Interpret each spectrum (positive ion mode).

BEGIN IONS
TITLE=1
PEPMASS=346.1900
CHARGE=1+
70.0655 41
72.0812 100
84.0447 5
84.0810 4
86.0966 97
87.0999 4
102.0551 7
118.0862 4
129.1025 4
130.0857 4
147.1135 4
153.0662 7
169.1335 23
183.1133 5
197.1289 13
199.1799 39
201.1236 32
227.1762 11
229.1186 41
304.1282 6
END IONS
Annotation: By mass alone: 102.0551 C4H8NO2+, 86.0966 C5H12N+, 84.0447 C4H6NO+, 72.0812 C4H10N+, 70.0655 C4H8N+. Commonly read as 86.0966 (leucine or isoleucine immonium), 70.0655 (proline immonium), though other structures fit. No formula scored well. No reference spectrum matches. tR 1.3 min.

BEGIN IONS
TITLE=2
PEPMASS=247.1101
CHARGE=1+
56.0500 29 C3H6N+ (loss of C7H13NO3S)
61.0111 7 C2H5S+ (loss of C8H14N2O3)
70.0655 15 C4H8N+ (loss of C6H11NO3S)
72.0811 3
84.0808 4 C5H10N+ (loss of C5H9NO3S)
86.0965 22 C5H12N+ (loss of C5H7NO3S)
87.0554 4 C3H7N2O+ (loss of C7H12O2S)
104.0528 69 C4H10NS+ (loss of C6H9NO3)
116.0706 100 C5H10NO2+ (loss of C5H9NOS)
117.0741 6
124.0869 5
132.1020 10 C6H14NO2+ (loss of C4H5NOS)
143.1182 3
166.0866 3
184.0426 4
199.1075 7 C9H15N2O3+ (loss of CH4S)
201.1236 4 C9H17N2O3+ (loss of CH2S)
212.0918 3
230.0488 4
247.1107 19 C10H19N2O3S+ precursor
END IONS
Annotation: [M+H]+ of C10H18N2O3S; probably Methionylproline, CSCCC(N)C(=O)N1CCCC1C(=O)O or a near isomer. Class: Carboxylic acids and derivatives. tR 0.6 min.
Possible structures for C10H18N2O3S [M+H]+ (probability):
Methionylproline, CSCCC(N)C(=O)N1CCCC1C(=O)O (0.74)
something else (0.26)

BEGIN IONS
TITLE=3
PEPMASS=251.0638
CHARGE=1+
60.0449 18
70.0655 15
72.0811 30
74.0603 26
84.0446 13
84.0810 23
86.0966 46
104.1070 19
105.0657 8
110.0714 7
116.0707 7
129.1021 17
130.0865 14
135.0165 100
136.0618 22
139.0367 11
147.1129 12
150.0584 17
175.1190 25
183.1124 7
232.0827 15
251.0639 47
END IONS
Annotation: By mass alone: 116.0707 C5H10NO2+, 105.0657 C3H9N2O2+, 84.0810 C5H10N+, 84.0446 C4H6NO+, 74.0603 C3H8NO+, 72.0811 C4H10N+, 70.0655 C4H8N+, 60.0449 C2H6NO+. Commonly read as 84.0810 (lysine or pipecolate immonium), 70.0655 (proline immonium), though other structures fit. No formula scored well. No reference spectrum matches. tR 0.4 min.

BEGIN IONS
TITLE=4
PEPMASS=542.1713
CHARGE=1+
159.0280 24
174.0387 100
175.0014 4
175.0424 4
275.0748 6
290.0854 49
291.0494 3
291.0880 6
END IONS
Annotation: Tentative formulas, best first: C20H32NO16+ (95% of fragment height). Assuming C20H32NO16+: peaks explained: 290.0854 C11H16NO8+, 275.0748 C11H15O8+, 174.0387 C6H8NO5+, 159.0280 C6H7O5+. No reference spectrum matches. tR 0.4 min.

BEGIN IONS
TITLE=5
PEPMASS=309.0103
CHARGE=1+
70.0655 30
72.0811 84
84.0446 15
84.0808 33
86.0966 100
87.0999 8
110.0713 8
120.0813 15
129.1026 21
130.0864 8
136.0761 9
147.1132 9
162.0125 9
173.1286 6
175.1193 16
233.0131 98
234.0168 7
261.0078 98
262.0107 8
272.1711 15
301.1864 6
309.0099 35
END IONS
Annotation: Best ion formula, uncertain: C11H9N4O3S2+. Another ion of the same compound would help confirm this. Some main peaks are unassigned, so the spectrum may be mixed. tR 1.5 min.

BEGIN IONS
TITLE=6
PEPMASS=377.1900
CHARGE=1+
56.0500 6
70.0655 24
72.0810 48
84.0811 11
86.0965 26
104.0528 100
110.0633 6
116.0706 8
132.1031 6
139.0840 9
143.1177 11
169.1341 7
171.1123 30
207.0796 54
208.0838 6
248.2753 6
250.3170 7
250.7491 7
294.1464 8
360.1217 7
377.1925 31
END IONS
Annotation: By mass alone: 169.1341 C9H17N2O+, 116.0706 C5H10NO2+, 86.0965 C5H12N+, 84.0811 C5H10N+, 72.0810 C4H10N+, 70.0655 C4H8N+, 56.0500 C3H6N+. Commonly read as 86.0965 (leucine or isoleucine immonium), 70.0655 (proline immonium), though other structures fit. No formula scored well. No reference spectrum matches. tR 0.8 min.

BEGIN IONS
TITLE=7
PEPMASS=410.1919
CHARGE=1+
58.0124 4
72.0813 6 C4H10N+
86.0967 67 C5H12N+
102.0553 5 C4H8NO2+
128.9518 4
136.0758 100 C8H10NO+
137.0792 8
146.0597 7 C9H8NO+
146.8839 5
188.0708 36 C11H10NO2+
205.0968 7 C11H13N2O2+
249.1598 39 C14H21N2O2+ (loss of C5H7NO5)
277.1545 8 C15H21N2O3+ (loss of C4H7NO4)
297.1079 8 C13H17N2O6+ (loss of C6H11NO)
END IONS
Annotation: C19H28N3O7+; most likely C19H27N3O7 as [M+H]+. No structure assigned. Class: Polypeptides. tR 0.9 min.
Possible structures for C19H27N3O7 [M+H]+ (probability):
Leu-Tyr-Asp, CC(C)CC(N)C(=O)NC(Cc1ccc(O)cc1)C(=O)NC(CC(=O)O)C(=O)O (0.25)
Ile-Tyr-Asp, CCC(C)C(N)C(=O)NC(Cc1ccc(O)cc1)C(=O)NC(CC(=O)O)C(=O)O (0.06)
something else (0.69)

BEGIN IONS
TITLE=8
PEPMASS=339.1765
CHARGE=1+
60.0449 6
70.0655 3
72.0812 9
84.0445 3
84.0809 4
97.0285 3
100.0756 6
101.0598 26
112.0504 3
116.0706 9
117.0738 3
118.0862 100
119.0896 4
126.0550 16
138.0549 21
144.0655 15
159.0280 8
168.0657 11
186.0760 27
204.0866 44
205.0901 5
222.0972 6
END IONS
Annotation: By mass alone: 144.0655 C6H10NO3+, 118.0862 C5H12NO2+, 116.0706 C5H10NO2+, 72.0812 C4H10N+, 60.0449 C2H6NO+. Tentative formulas, best first: C13H27N2O8+ (91% of fragment height). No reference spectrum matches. tR 0.3 min.

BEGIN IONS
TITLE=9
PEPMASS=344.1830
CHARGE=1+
55.0548 8 C4H7+
70.0655 100 C4H8N+
71.0688 7
72.0811 84 C4H10N+
84.0444 13 C4H6NO+
84.0809 16 C5H10N+
86.0966 37 C5H12N+
110.0714 7 C5H8N3+
116.0707 27 C5H10NO2+
118.0863 36 C5H12NO2+
129.1022 18 C6H13N2O+
130.0861 7 C6H12NO2+
156.0766 12 C6H10N3O2+ (loss of C9H16O4)
181.0972 40 C9H13N2O2+ (loss of C6H13NO4)
183.1491 20 C10H19N2O+ (loss of C5H7NO5)
185.1648 8 C10H21N2O+ (loss of C5H5NO5)
201.1230 13 C9H17N2O3+ (loss of C6H9NO3)
209.0920 36 C10H13N2O3+ (loss of C5H13NO3)
211.1441 8 C11H19N2O2+ (loss of C4H7NO4)
215.1390 9 C10H19N2O3+ (loss of C5H7NO3)
229.1187 8 C10H17N2O4+ (loss of C5H9NO2)
344.1798 9 C15H26N3O6+ precursor
END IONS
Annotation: [M+H]+ of C15H25N3O6; a weak lead is Glu-Val-Pro, CC(C)C(NC(=O)C(N)CCC(=O)O)C(=O)N1CCCC1C(=O)O or something close to it. Class: Carboxylic acids and derivatives. tR 0.6 min.
Possible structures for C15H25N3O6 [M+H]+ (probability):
Glu-Val-Pro, CC(C)C(NC(=O)C(N)CCC(=O)O)C(=O)N1CCCC1C(=O)O (0.56)
Val-Glu-Pro, CC(C)C(N)C(=O)NC(CCC(=O)O)C(=O)N1CCCC1C(=O)O (0.04)
Pro-Glu-Val, CC(C)C(NC(=O)C(CCC(=O)O)NC(=O)C1CCCN1)C(=O)O (0.04)
something else (0.36)

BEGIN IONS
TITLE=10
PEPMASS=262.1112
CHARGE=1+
56.0500 6 C3H6N+
57.0704 6 C4H9+
67.0547 12 C5H7+ (loss of C6H13NO4S)
69.0703 7 C5H9+ (loss of C6H11NO4S)
70.0655 9 C4H8N+ (loss of C7H12O4S)
84.0809 8 C5H10N+ (loss of C6H10O4S)
86.0965 13 C5H12N+ (loss of C6H8O4S)
104.0529 7 C4H10NS+ (loss of C7H10O4)
109.1012 100 C8H13+ (loss of C3H7NO4S)
110.1047 9
116.0707 40 C5H10NO2+ (loss of C6H10O2S)
120.0809 50 C8H10N+ (loss of C3H10O4S)
126.0219 24 C2H8NO3S+ (loss of C9H12O)
130.0862 6 C6H12NO2+ (loss of C5H8O2S)
132.0808 9 C9H10N+ (loss of C2H10O4S)
146.0604 5 C9H8NO+ (loss of C2H12O3S)
178.0535 5 C6H12NO3S+ (loss of C5H8O)
188.0708 31
205.0973 9
206.0483 22 C7H12NO4S+ (loss of C4H8)
216.1124 8
262.1111 22 C11H20NO4S+ precursor
END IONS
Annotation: The ion is C11H20NO4S+. This scan alone may not settle the call. tR 1.5 min.

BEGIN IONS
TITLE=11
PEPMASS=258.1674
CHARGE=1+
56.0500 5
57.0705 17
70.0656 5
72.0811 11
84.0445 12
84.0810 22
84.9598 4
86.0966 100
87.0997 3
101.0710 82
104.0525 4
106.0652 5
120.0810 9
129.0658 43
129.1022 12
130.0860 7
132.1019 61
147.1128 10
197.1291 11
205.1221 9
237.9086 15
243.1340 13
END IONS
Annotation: By mass alone: 86.0966 C5H12N+, 72.0811 C4H10N+, 57.0705 C4H9+, 56.0500 C3H6N+. Commonly read as 86.0966 (leucine or isoleucine immonium), though other structures fit. No formula scored well. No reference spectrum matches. tR 0.8 min.

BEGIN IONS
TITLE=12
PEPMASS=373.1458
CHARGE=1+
70.0655 27 C4H8N+
72.0811 26 C4H10N+
84.0444 10 C4H6NO+
84.0808 22 C5H10N+
86.0966 100 C5H12N+
102.0554 6 C4H8NO2+
110.0713 8 C5H8N3+
116.0704 6 C5H10NO2+
130.0498 31 C5H8NO3+
140.0686 8 C5H11NNaO2+
147.0764 64 C5H11N2O3+
147.1132 7 C6H15N2O2+
199.1803 13
213.0020 6
233.9589 7
305.7379 6
310.1578 8
373.1472 80 C16H22N4NaO5+ precursor
END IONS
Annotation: Best ion formula, uncertain: C16H22N4NaO5+. Another ion of the same compound would help confirm this. tR 0.9 min.

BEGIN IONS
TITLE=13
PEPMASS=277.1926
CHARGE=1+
70.0655 14 C4H8N+
72.0811 20 C4H10N+
84.0446 5 C4H6NO+ (loss of C12H19NO)
84.0812 9 C5H10N+ (loss of C11H15NO2)
86.0965 22 C5H12N+ (loss of C11H13NO2)
90.9768 4
107.0496 9 C7H7O+ (loss of C9H18N2O)
110.0715 4
120.0811 5 C8H10N+ (loss of C8H15NO2)
129.1022 6 C6H13N2O+ (loss of C10H12O)
135.0439 7 C8H7O2+ (loss of C8H18N2)
136.0756 14 C8H10NO+ (loss of C8H15NO)
152.0699 4 C8H10NO2+ (loss of C8H15N)
194.0814 4
206.1177 100 C12H16NO2+ (loss of C4H9N)
207.1212 21
213.9233 19
235.1687 6 C15H23O2+ (loss of CH2N2)
242.1384 6
255.0163 6
260.1493 5
277.1912 83 C16H25N2O2+ precursor
END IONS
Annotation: Best ion formula, uncertain: C16H25N2O2+. tR 1.1 min.

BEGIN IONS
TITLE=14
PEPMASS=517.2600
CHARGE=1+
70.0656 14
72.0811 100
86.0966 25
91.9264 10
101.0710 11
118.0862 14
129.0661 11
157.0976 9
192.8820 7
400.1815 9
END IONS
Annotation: By mass alone: 118.0862 C5H12NO2+, 101.0710 C4H9N2O+, 86.0966 C5H12N+, 72.0811 C4H10N+, 70.0656 C4H8N+. Commonly read as 86.0966 (leucine or isoleucine immonium), though other structures fit. Tentative formulas, best first: C20H41N2O13+ (86% of fragment height). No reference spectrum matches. tR 1.4 min.

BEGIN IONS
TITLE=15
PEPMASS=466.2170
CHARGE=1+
70.0655 11 C4H8N+
112.0869 6 C5H10N3+
226.0693 5
243.0976 9 C10H15N2O5+
244.0792 100
245.0827 13
304.1606 6 C11H22N5O5+ (loss of C6H10O5)
346.1722 3
371.1449 4
466.2148 35 C17H32N5O10+ precursor
END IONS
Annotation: Best ion formula, uncertain: C17H32N5O10+. This scan alone may not settle the call. tR 0.3 min.
Possible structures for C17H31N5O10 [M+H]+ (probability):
N=C(N)NCCCC(NCC(=O)C(O)C(O)C(O)CO)C(=O)NC(CCC(=O)O)C(=O)O (in silico) (0.06)
NC(N)=NCCCC(NCC1(O)OCC(O)C(O)C1O)C(=O)NC(CCC(=O)O)C(=O)O (in silico) (0.05)
something else (0.89)

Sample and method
Sample origin: Mus musculus
Instrument: Q Exactive
Preparation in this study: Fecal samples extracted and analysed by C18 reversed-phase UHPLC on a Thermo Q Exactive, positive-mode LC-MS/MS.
This injection: material: feces; treatment: control (no sleep disruption); medium: high-fat diet; strain: C57BL/6N; time: day 4 of sleep disruption; latitude and longitude as deposited: 42.06 N, 87.67 W; method: C18 RP UHPLC, Q Exactive, positive mode
Study: ONR MouseStudy
